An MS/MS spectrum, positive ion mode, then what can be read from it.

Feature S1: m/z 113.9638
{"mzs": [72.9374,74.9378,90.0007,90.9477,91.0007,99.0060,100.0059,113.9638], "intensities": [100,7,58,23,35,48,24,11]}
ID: Likely iron adduct ion: FeC2H4NO+. A better scan would help confirm this. (p = 0.94). RT 468 s.

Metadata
Mass spectrometer: Q-Exactive
Sample metadata: run type: blank
Project: Mouse Fecal Metabolites
Tags: Mouse, Fecal, Feces
